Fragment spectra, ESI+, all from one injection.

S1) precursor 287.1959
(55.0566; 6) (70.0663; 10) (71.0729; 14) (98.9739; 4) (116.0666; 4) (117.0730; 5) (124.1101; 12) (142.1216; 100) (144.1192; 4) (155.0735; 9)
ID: Best ion formula, uncertain: C14H27N2O4+. A better scan would help confirm this. Eluted at 3.8 min.

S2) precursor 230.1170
(51.0249; 7) (55.0569; 7) (77.0393; 96)(C6H5+) (91.0527; 42) (93.0684; 34) (103.0541; 63)(C8H7+) (110.0594; 47)(C6H8NO+) (121.0636; 100) (142.0859; 9)(C7H12NO2+ (C7H4 lost)) (152.0520; 9)
ID: Best ion formula, uncertain: C14H16NO2+. This spectrum alone may not be enough to confirm it. (p = 0.60). Eluted at 3.6 min.

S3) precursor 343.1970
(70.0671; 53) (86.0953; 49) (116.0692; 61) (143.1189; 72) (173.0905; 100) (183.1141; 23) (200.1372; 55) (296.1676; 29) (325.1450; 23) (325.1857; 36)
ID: Best ion formula, uncertain: C15H27N4O5+. Eluted at 3.8 min.

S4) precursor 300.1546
(69.0715; 10) (84.0445; 55)(C4H6NO+) (86.0965; 64)(C5H12N+) (116.0760; 5) (129.0659; 30)(C5H9N2O2+) (152.1106; 4) (169.1350; 10)(C9H17N2O+) (197.1284; 100)(C10H17N2O2+) (225.1241; 13)(C11H17N2O3+ (C2H5NO2 lost))
ID: Likely formula C13H21N3O5 ([M+H]+, ion C13H22N3O5+). (p = 0.78). Eluted at 3.9 min.

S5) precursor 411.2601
(70.0649; 30)(C4H8N+) (72.0821; 13) (116.0685; 10) (213.1226; 100)(C10H17N2O3+) (218.1317; 11)(C14H18O2+•) (257.1121; 4) (323.1693; 6) (347.1690; 4) (393.1572; 7) (393.2144; 5)
ID: [M+H]+ of C20H34N4O5; probably CC(C)C(N)C(=O)NC(C(=O)N1CCCC1C(=O)N1CCCC1C(=O)O)C(C)C or a near isomer. (p = 0.73). Eluted at 3.7 min.
Possible structures for C20H34N4O5 [M+H]+ (probability): CC(C)C(N)C(=O)NC(C(=O)N1CCCC1C(=O)N1CCCC1C(=O)O)C(C)C, p=73%; not listed, p=27%

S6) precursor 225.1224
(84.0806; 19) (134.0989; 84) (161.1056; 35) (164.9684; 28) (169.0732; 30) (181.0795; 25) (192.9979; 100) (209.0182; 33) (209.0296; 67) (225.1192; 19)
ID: Best ion formula, uncertain: C11H17N2O3+. This spectrum alone may not be enough to confirm it. Some main peaks are unassigned, so the spectrum may be mixed. Eluted at 3.6 min.

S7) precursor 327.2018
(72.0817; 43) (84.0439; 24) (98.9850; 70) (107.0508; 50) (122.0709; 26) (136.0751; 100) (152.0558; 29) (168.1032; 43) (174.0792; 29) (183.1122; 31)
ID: Best ion formula, uncertain: C14H31O8+. This spectrum alone may not be enough to confirm it. Some main peaks are unassigned, so the spectrum may be mixed. Eluted at 3.7 min.

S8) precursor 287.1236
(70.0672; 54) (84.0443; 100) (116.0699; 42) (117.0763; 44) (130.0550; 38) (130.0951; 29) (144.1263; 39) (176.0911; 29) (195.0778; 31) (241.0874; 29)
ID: The ion is C12H19N2O6+. A better scan would help confirm this. Eluted at 3.7 min.

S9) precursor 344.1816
(72.0845; 25) (74.0631; 23) (84.0461; 53) (86.0975; 57)(C5H12N+) (120.0672; 49) (129.0637; 28) (173.0914; 27)(C7H13N2O3+) (197.1277; 100)(C10H17N2O2+) (199.1433; 60)(C10H19N2O2+) (225.1276; 28)(C14H15N3+•)
ID: Likely formula C15H25N3O6 ([M+H]+, ion C15H26N3O6+). (p = 0.82). Eluted at 3.8 min.

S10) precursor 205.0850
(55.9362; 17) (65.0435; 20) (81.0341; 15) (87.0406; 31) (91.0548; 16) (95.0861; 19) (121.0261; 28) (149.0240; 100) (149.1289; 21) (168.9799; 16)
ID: The ion is C12H13O3+. Eluted at 3.6 min.

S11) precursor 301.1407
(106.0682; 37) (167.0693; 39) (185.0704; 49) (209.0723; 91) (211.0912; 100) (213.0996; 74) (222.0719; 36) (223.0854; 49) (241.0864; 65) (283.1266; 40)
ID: The ion is C16H22NaO4+. This ion alone may not settle the call. Eluted at 3.6 min.

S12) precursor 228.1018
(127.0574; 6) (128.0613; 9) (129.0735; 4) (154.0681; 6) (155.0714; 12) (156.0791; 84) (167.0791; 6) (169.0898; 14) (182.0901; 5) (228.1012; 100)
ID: Best ion formula, uncertain: C14H14NO2+. This ion alone may not settle the call. Eluted at 3.8 min.

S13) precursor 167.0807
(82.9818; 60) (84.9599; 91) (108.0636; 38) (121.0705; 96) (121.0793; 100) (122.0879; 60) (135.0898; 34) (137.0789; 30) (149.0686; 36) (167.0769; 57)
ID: No formula scored well. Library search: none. Eluted at 3.6 min.

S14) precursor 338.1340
(120.0799; 100)(C8H10N+) (127.0530; 14) (132.0843; 9) (145.0637; 21)(C8H7N3+•) (166.0864; 45)(C9H12NO2+) (173.0563; 12)(C6H9N2O4+) (177.1106; 9) (223.1150; 11) (274.1256; 8) (320.1482; 16)
ID: Likely formula C15H19N3O6 ([M+H]+, ion C15H20N3O6+). (p = 0.89). Eluted at 3.6 min.
Possible structures for C15H19N3O6 [M+H]+ (probability): Asp-Gly-Phe, NC(CC(=O)O)C(=O)NCC(=O)NC(Cc1ccccc1)C(=O)O, p=15%; Gly-Asp-Phe, NCC(=O)NC(CC(=O)O)C(=O)NC(Cc1ccccc1)C(=O)O, p=8%; NCC(=O)NC(CC(=O)NC(Cc1ccccc1)C(=O)O)C(=O)O, p=5%; not listed, p=72%

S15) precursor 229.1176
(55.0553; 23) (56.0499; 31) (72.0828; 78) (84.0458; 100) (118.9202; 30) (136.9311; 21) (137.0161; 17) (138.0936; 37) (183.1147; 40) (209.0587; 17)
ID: The ion is C10H17N2O4+. Eluted at 3.7 min.

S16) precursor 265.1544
(72.0826; 3) (77.0400; 11) (91.0551; 5)(C7H7+) (93.0711; 5)(C7H9+) (103.0553; 29)(C8H7+) (120.0811; 100)(C8H10N+)
ID: [M+H]+ of C14H20N2O3; probably Phenylalanylvaline, CC(C)C(NC(=O)C(N)Cc1ccccc1)C(=O)O or a near isomer. Likely class: Carboxylic acids and derivatives. (p = 0.78). Eluted at 3.9 min.
Possible structures for C14H20N2O3 [M+H]+ (probability): Phenylalanylvaline, CC(C)C(NC(=O)C(N)Cc1ccccc1)C(=O)O, p=78%; not listed, p=22%

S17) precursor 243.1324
(55.9352; 11) (56.0492; 32)(C3H6N+) (65.0415; 23) (84.0464; 13) (130.0694; 16) (133.0803; 16) (137.0600; 100)(C8H9O2+) (197.1293; 80)(C10H17N2O2+ (CH2O2 lost))
ID: Best ion formula, uncertain: C11H19N2O4+. (p = 0.68). Eluted at 3.6 min.
Possible structures for C11H18N2O4 [M+H]+ (probability): Pyroglutamylleucine, CC(C)CC(NC(=O)C1CCC(=O)N1)C(=O)O, p=20%; not listed, p=80%

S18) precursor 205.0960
(77.0399; 11) (91.0549; 50)(C7H7+) (93.0734; 11) (98.9778; 13) (103.0547; 50)(C8H7+) (120.0804; 100)(C8H10N+ (C3H3NO2 lost)) (130.0631; 13) (131.0541; 12) (132.0796; 24) (205.0991; 13)(C11H13N2O2+ precursor)
ID: Best ion formula, uncertain: C11H13N2O2+. This spectrum alone may not be enough to confirm it. (p = 0.65). Eluted at 3.8 min.

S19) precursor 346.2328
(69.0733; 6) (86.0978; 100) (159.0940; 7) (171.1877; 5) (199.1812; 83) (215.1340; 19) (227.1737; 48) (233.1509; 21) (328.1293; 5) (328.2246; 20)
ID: The ion is C16H32N3O5+. A better scan would help confirm this. Eluted at 3.7 min.

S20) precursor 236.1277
(146.0581; 5) (174.0905; 73)(C11H12NO+ (C2H6O2 lost)) (175.0997; 13)(C11H13NO+•) (188.1067; 18)(C12H14NO+ (CH4O2 lost)) (189.1108; 5) (190.1051; 7) (200.1103; 12) (202.0876; 28)(C12H12NO2+ (CH6O lost)) (218.1175; 100)(C13H16NO2+ (H2O lost)) (236.1299; 25)(C13H18NO3+ precursor)
ID: Likely formula C13H17NO3 ([M+H]+, ion C13H18NO3+). (p = 0.80). Eluted at 3.7 min.

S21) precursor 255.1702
(85.0769; 50)(C4H9N2+) (91.0535; 39)(C7H7+) (92.0584; 43) (136.0753; 89)(C8H10NO+) (137.0764; 100) (184.1119; 43)(C13H14N+ (H9NO3 lost)) (192.1384; 44)(C12H18NO+ (CH5NO2 lost)) (220.1283; 47) (237.1592; 42)(C13H21N2O2+ (H2O lost)) (255.1709; 93)(C13H23N2O3+ precursor)
ID: Best ion formula, uncertain: C13H23N2O3+. (p = 0.60). Eluted at 3.6 min.

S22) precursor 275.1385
(77.0416; 40) (91.0543; 24)(C7H7+) (103.0551; 26)(C8H7+) (109.0763; 21)(C6H9N2+) (121.0638; 64) (155.0809; 100)(C7H11N2O2+) (158.0996; 7) (202.0998; 8) (239.1029; 7) (275.1402; 97)(C15H19N2O3+ precursor)
ID: Likely formula C15H18N2O3 ([M+H]+, ion C15H19N2O3+). (p = 0.84). Eluted at 3.7 min.

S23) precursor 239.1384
(56.0515; 6) (70.0677; 24) (72.0846; 5) (96.0769; 7) (114.0914; 100)(C6H12NO+) (147.0840; 6) (147.0928; 4)(C9H11N2+ (C3H8O3 lost)) (193.0897; 4) (211.1419; 10) (221.1216; 4)
ID: Likely formula C12H18N2O3 ([M+H]+, ion C12H19N2O3+). A better scan would help confirm this. (p = 0.81). Eluted at 3.8 min.

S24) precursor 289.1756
(56.0534; 17) (84.0457; 55)(C4H6NO+) (86.0971; 88)(C5H12N+) (130.0497; 48)(C5H8NO3+) (130.0874; 34)(C6H12NO2+) (130.1220; 25)(C7H16NO+) (145.0049; 16) (176.0921; 100)(C7H14NO4+) (197.1277; 17)(C10H17N2O2+ (C3H8O3 lost)) (243.0409; 38)
ID: Likely formula C13H24N2O5 ([M+H]+, ion C13H25N2O5+). (p = 0.88). Eluted at 3.8 min.
Possible structures for C13H24N2O5 [M+H]+ (probability): CCOC(=O)CCC(NC(=O)C(N)CC(C)C)C(=O)O (in silico), p=16%; not listed, p=84%

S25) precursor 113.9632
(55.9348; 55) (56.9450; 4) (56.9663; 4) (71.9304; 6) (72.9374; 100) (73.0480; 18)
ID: Reads as inorganic or metal-containing ion. (p = 0.80). Eluted at 3.7 min.

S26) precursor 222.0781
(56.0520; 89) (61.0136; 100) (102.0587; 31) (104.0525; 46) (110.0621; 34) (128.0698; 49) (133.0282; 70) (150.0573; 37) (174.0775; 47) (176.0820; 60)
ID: Best ion formula, uncertain: C8H16NO4S+. This spectrum alone may not be enough to confirm it. Some main peaks are unassigned, so the spectrum may be mixed. Eluted at 4.0 min.

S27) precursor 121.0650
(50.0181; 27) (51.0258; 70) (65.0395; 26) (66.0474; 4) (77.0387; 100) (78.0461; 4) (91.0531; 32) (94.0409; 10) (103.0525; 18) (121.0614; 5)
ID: The ion is C8H9O+. Eluted at 3.7 min.

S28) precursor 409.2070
(86.0983; 85) (183.1170; 84)(C14H15+) (200.1335; 42) (211.1005; 63)(C14H13NO+•) (216.0624; 71)(C7H10N3O5+) (228.1329; 69) (262.0752; 100)(C16H10N2O2+•) (278.1027; 57)(C14H16NO5+) (296.1151; 47)(C14H18NO6+) (392.1825; 45)(C19H26N3O6+ (NH3 lost))
ID: Best ion formula, uncertain: C19H29N4O6+. (p = 0.62). Eluted at 4.0 min.
Possible structures for C19H28N4O6 [M+H]+ (probability): Leu-Asn-Tyr, CC(C)CC(N)C(=O)NC(CC(N)=O)C(=O)NC(Cc1ccc(O)cc1)C(=O)O, p=18%; Ile-Asn-Tyr, CCC(C)C(N)C(=O)NC(CC(N)=O)C(=O)NC(Cc1ccc(O)cc1)C(=O)O, p=11%; Asn-Leu-Tyr, CC(C)CC(NC(=O)C(N)CC(N)=O)C(=O)NC(Cc1ccc(O)cc1)C(=O)O, p=4%; not listed, p=67%

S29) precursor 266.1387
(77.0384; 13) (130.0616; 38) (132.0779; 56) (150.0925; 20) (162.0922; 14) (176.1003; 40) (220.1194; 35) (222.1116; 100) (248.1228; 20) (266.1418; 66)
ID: Small ions: 150.0925 C9H12NO+, 77.0384 C6H5+. No formula scored well. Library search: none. Eluted at 3.8 min.

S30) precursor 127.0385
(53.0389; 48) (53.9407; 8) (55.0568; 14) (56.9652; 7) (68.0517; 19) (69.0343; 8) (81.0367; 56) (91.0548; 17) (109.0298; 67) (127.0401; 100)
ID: Best ion formula, uncertain: C6H7O3+. This spectrum alone may not be enough to confirm it. Eluted at 3.7 min.

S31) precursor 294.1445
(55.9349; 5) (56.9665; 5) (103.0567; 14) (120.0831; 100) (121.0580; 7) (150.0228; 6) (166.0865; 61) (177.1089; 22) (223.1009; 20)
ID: The ion is C14H20N3O4+. A better scan would help confirm this. Some main peaks are unassigned, so the spectrum may be mixed. Eluted at 3.9 min.

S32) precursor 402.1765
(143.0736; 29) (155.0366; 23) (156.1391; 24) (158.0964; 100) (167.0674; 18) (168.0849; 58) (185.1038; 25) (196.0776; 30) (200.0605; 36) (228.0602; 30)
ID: Small ions: 158.0964 C11H12N+, 156.1391 C9H18NO+. No formula scored well. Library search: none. Eluted at 3.9 min.

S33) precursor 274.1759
(86.0968; 75)(C5H12N+) (87.0547; 18)(C3H7N2O+) (102.0546; 25)(C4H8NO2+) (116.0691; 44) (144.0652; 27)(C6H10NO3+) (161.0922; 100)(C6H13N2O3+) (183.1183; 24) (184.1295; 19) (201.0461; 68) (257.1525; 39)
ID: Likely formula C12H23N3O4 ([M+H]+, ion C12H24N3O4+). (p = 0.81). Eluted at 3.7 min.

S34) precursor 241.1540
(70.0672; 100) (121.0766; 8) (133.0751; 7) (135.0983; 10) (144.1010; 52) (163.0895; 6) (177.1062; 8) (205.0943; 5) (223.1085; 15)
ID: Best ion formula, uncertain: C12H21N2O3+. Some main peaks are unassigned, so the spectrum may be mixed. Eluted at 3.7 min.

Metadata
Source given for the study: vinegar
MS platform: Agilent 5977B,  TripleTOF5600
Material: commercial vinegar
Project: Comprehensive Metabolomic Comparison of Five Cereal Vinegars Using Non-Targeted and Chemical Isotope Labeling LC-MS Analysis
Tags: GC-MS, LC-MS
